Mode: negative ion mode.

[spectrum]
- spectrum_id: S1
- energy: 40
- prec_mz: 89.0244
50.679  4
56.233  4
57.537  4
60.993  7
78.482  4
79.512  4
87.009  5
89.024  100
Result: Composition C3H5O3-; not identified further. A better scan would help confirm this. tR 14.0 min.

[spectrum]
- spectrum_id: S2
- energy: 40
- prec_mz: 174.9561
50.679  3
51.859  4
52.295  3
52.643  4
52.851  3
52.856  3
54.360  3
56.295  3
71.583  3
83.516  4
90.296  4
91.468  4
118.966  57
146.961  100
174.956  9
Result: Reads as inorganic or metal-containing ion. A better scan would help confirm this. tR 13.2 min.

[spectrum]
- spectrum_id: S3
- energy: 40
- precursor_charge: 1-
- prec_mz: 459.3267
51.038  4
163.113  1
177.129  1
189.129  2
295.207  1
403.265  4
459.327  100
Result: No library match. Formula: undetermined. Losses from the precursor: C4H8 to 403.265. tR 10.7 min.

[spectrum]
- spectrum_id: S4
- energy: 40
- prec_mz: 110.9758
71.986  2
79.957  30
80.965  5 <HO3S- (loss of CH2O)>
95.952  6
110.976  100 <precursor>
Result: [M-H]- of CH4O4S; best candidate, uncertain: Methyl bisulfate, COS(=O)(=O)O. Likely class: Organic sulfuric acids and derivatives. tR 11.3 min.
Structure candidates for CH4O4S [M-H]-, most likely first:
- Methyl bisulfate, COS(=O)(=O)O (65%)
- something else (35%)

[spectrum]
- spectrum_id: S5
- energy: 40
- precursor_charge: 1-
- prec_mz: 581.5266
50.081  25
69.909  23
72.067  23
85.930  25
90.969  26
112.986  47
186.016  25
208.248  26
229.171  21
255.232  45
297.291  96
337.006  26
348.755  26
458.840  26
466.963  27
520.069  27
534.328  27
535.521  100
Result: Tentative composition C35H69N2O4-. Some main peaks are unassigned, so the spectrum may be mixed. tR 10.8 min.

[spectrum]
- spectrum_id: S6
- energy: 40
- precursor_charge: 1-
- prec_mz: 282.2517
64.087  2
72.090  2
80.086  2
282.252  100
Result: Tentative composition C18H33O2-. What was isolated is the M+1 isotope of that ion. tR 10.5 min.

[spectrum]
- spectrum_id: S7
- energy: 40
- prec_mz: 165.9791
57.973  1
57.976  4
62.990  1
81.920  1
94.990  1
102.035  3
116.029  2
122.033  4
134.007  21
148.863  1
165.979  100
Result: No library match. Ranked ion formulas (unconfirmed): C7H4NS2- 0.93. The first would be C7H5NS2 as [M-H]-. Under C7H4NS2-: main product ions: 134.007 C7H4NS-, 102.035 C7H4N-, 57.976 CNS-. tR 11.0 min.

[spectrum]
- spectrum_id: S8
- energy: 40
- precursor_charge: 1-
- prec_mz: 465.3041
52.032  1
79.957  3
96.960  100 <HO4S->
99.879  1
112.985  1
214.084  1
401.776  1
448.765  1
463.405  1
465.305  64 <precursor>
Result: [M-H]- of C27H46O4S; a weak lead is cholesterol sulfate, CC(C)CCCC(C)C1CCC2C3CC=C4CC(OS(=O)(=O)O)CCC4(C)C3CCC12C or something close to it. Likely class: Steroids and steroid derivatives. tR 11.1 min.
Structure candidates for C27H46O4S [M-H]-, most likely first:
- cholesterol sulfate, CC(C)CCCC(C)C1CCC2C3CC=C4CC(OS(=O)(=O)O)CCC4(C)C3CCC12C (47%)
- CC(C)CCCC(C)C1CCC2C3CC=C4C(OS(=O)(=O)O)CCCC4(C)C3CCC12C (6%)
- CC(CCC(C)(C)C)C1CCC2C3CC=C4CC(OS(=O)(=O)O)CCC4(C)C3CCC12C (6%)
- CC(C)CCCC(C)C1CC2C3CC=C4CC(OS(=O)(=O)O)CCC4(C)C3CCC2(C)C1 (4%)
- CC(C)CCCC(C)C1CCC2C3CC=C4CCCC(OS(=O)(=O)O)C4(C)C3CCC12C (4%)
- something else (33%)

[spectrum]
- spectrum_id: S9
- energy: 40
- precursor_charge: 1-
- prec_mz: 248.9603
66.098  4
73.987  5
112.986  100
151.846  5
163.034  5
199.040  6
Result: Reads as inorganic or metal-containing ion. tR 11.8 min.

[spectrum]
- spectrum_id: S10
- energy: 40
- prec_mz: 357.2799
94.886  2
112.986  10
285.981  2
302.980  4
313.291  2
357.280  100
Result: Tentative composition C24H37O2-. tR 10.5 min.

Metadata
Species: Mus musculus
Mass spectrometer: Thermo Q Exactive HF hybrid Orbitrap
Sample metadata: method: negative mode, BEH C18; treatment: room temperature control 23 C; material: brown adipose tissue; time: 2 days; genotype: wild type
Study: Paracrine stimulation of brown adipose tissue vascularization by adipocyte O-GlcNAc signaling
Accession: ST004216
